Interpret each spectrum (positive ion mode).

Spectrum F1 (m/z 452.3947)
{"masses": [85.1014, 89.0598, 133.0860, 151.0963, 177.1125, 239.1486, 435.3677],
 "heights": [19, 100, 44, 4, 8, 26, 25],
 "ann": ["C6H13+", "", "", "C6H15O4+", "", "C10H23O6+", "C24H51O6+ (NH3 lost)"]}
Best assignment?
Likely CCCCCCCCCCCCCCOCCOCCOCCOCCOCCO or a close isomer (C24H50O6, [M+NH4]+). Class: Organooxygen compounds. Estimated probability 0.74. RT = 18.7 min.
Structure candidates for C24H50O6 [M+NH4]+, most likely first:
CCCCCCCCCCCCCCOCCOCCOCCOCCOCCO, p=0.74
not listed, p=0.26

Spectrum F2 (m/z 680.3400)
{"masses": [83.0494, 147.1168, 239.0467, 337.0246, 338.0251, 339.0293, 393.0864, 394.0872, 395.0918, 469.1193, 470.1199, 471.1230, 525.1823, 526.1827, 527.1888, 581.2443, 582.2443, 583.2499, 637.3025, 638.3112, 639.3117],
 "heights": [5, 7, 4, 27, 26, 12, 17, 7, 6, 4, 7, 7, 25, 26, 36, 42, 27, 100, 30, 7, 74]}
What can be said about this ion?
Small ions: 147.1168 C11H15+, 83.0494 C5H7O+. RT = 19.1 min

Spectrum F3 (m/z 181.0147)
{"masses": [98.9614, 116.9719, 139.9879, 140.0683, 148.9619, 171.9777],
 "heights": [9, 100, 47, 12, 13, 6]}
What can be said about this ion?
Reads as inorganic or metal-containing ion. Estimated probability 0.80. RT = 18.3 min

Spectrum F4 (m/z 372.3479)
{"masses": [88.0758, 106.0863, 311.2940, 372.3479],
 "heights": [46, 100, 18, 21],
 "ann": ["C4H10NO+", "C4H12NO2+", "C20H39O2+ (C2H7NO lost)", "C22H46NO3+ precursor"]}
Annotation?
Likely N,N-bis(2-hydroxyethyl)octadecanamide, CCCCCCCCCCCCCCCCCC(=O)N(CCO)CCO or a close isomer (C22H45NO3, [M+H]+). Class: Fatty Acyls. Estimated probability 0.77. RT = 18.7 min.
Structure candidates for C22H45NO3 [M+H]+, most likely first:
N,N-bis(2-hydroxyethyl)octadecanamide, CCCCCCCCCCCCCCCCCC(=O)N(CCO)CCO, p=0.77
not listed, p=0.23

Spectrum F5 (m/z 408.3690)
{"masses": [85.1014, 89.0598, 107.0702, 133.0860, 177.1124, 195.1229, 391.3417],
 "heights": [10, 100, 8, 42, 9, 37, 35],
 "ann": ["C6H13+", "", "C4H11O3+", "", "", "C8H19O5+", "C22H47O5+ (NH3 lost)"]}
What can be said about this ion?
Tentatively 2-[2-[2-(2-tetradecoxyethoxy)ethoxy]ethoxy]ethanol, CCCCCCCCCCCCCCOCCOCCOCCOCCO or a related isomer (C22H46O5, [M+NH4]+). Class: Organooxygen compounds. Estimated probability 0.68. RT = 18.7 min.
Structure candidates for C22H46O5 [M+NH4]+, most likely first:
2-[2-[2-(2-tetradecoxyethoxy)ethoxy]ethoxy]ethanol, CCCCCCCCCCCCCCOCCOCCOCCOCCO, p=0.68
not listed, p=0.32

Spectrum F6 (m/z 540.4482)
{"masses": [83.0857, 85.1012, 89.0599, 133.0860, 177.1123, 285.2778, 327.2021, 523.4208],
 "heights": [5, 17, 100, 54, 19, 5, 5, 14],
 "ann": ["C6H11+", "C6H13+", "", "", "", "C18H37O2+", "C14H31O8+", "C28H59O8+ (NH3 lost)"]}
Identity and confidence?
Tentatively CCCCCCCCCCCCCCOCCOCCOCCOCCOCCOCCOCCO or a related isomer (C28H58O8, [M+NH4]+). Class: Organooxygen compounds. Estimated probability 0.58. RT = 18.7 min.
Structure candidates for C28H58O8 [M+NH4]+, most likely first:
CCCCCCCCCCCCCCOCCOCCOCCOCCOCCOCCOCCO, p=0.58
not listed, p=0.42

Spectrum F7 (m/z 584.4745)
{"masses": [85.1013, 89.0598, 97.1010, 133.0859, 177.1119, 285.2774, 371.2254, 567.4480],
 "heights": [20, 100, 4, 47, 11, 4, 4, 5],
 "ann": ["C6H13+", "C4H9O2+", "C7H13+", "C6H13O3+", "C8H17O4+", "", "", "C30H63O9+ (NH3 lost)"]}
What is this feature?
Tentatively CCCCCCCCCCCCCCOCCOCCOCCOCCOCCOCCOCCOCCO or a related isomer (C30H62O9, [M+NH4]+). Class: Organooxygen compounds. Estimated probability 0.64. RT = 18.6 min.
Structure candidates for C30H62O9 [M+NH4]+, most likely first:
CCCCCCCCCCCCCCOCCOCCOCCOCCOCCOCCOCCOCCO, p=0.64
not listed, p=0.36

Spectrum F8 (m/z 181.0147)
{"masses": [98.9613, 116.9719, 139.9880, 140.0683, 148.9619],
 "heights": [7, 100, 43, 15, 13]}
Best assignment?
Reads as inorganic or metal-containing ion. Estimated probability 0.80. RT = 18.8 min

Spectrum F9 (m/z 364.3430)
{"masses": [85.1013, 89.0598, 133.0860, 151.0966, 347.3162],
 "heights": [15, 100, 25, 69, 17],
 "ann": ["C6H13+", "", "", "C6H15O4+", "C20H43O4+ (NH3 lost)"]}
Which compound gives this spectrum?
Tentatively 2-[2-(2-tetradecoxyethoxy)ethoxy]ethanol, CCCCCCCCCCCCCCOCCOCCOCCO or a related isomer (C20H42O4, [M+NH4]+). Estimated probability 0.61. RT = 18.8 min.
Structure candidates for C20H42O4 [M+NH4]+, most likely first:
2-[2-(2-tetradecoxyethoxy)ethoxy]ethanol, CCCCCCCCCCCCCCOCCOCCOCCO, p=0.61
not listed, p=0.39

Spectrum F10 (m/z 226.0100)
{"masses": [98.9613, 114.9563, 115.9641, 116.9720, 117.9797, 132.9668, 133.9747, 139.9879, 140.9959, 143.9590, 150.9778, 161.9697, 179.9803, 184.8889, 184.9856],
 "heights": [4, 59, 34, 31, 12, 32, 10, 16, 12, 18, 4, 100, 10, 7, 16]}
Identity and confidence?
Reads as inorganic or metal-containing ion. Estimated probability 0.80. RT = 19.1 min

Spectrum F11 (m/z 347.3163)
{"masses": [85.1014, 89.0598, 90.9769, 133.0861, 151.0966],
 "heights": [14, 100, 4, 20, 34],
 "ann": ["C6H13+", "", "", "", "C6H15O4+ (C14H28 lost)"]}
Which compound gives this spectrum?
Likely 2-[2-(2-tetradecoxyethoxy)ethoxy]ethanol, CCCCCCCCCCCCCCOCCOCCOCCO or a close isomer (C20H42O4, [M+H]+). Class: Organooxygen compounds. Estimated probability 0.72. RT = 18.8 min.
Structure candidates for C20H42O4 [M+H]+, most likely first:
2-[2-(2-tetradecoxyethoxy)ethoxy]ethanol, CCCCCCCCCCCCCCOCCOCCOCCO, p=0.72
not listed, p=0.28

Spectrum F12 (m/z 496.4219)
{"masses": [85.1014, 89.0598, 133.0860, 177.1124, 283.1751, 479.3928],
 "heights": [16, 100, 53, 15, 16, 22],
 "ann": ["C6H13+", "", "", "", "C12H27O7+", "C26H55O7+ (NH3 lost)"]}
Which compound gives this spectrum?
Tentatively 3,6,9,12,15,18-Hexaoxadotriacontan-1-ol, CCCCCCCCCCCCCCOCCOCCOCCOCCOCCOCCO or a related isomer (C26H54O7, [M+NH4]+). Class: Organooxygen compounds. Estimated probability 0.59. RT = 18.7 min.
Structure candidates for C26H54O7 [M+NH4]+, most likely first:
3,6,9,12,15,18-Hexaoxadotriacontan-1-ol, CCCCCCCCCCCCCCOCCOCCOCCOCCOCCOCCO, p=0.59
not listed, p=0.41

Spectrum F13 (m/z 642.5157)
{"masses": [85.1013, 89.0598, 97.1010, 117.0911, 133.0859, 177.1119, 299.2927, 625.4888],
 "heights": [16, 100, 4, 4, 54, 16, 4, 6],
 "ann": ["C6H13+", "C4H9O2+", "C7H13+", "C6H13O2+", "C6H13O3+", "C8H17O4+", "", "C33H69O10+ (NH3 lost)"]}
What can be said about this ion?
Tentatively CCCCCCCCCCCCCCCOCCOCCOCCOCCOCCOCCOCCOCCOCCO or a related isomer (C33H68O10, [M+NH4]+). Class: Organooxygen compounds. Estimated probability 0.50. RT = 19.1 min.
Structure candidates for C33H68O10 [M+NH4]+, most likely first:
CCCCCCCCCCCCCCCOCCOCCOCCOCCOCCOCCOCCOCCOCCO, p=0.50
not listed, p=0.50

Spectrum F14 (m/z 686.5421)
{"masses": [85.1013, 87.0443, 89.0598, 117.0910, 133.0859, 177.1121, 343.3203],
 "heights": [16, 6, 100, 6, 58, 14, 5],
 "ann": ["C6H13+", "C4H7O2+", "C4H9O2+", "C6H13O2+", "C6H13O3+", "C8H17O4+", "C21H43O3+"]}
What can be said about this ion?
Tentatively CCCCCCCCCCCCCCCOCCOCCOCCOCCOCCOCCOCCOCCOCCOCCO or a related isomer (C35H72O11, [M+NH4]+). A better scan would help confirm this. Estimated probability 0.57. RT = 19.0 min.
Structure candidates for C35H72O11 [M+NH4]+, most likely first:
CCCCCCCCCCCCCCCOCCOCCOCCOCCOCCOCCOCCOCCOCCOCCO, p=0.57
not listed, p=0.43

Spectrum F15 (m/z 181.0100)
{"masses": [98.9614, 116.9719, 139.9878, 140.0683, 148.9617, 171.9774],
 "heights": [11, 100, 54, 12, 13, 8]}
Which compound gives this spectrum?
Reads as inorganic or metal-containing ion. Estimated probability 0.80. RT = 19.0 min

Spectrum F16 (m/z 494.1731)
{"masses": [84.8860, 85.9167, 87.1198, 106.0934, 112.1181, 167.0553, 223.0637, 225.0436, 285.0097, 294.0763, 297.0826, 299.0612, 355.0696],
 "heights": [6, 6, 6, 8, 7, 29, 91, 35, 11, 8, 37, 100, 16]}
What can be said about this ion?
Reads as siloxane background ion. Estimated probability 0.95. RT = 18.4 min

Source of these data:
MS platform: Q-Exactive
Preparation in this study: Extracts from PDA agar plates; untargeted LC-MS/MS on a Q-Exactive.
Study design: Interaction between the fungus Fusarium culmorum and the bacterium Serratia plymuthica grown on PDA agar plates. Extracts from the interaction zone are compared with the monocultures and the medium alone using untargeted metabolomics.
Run type: medium control
Medium: PDA agar
Dataset: Fusarium - Serratia Interaction
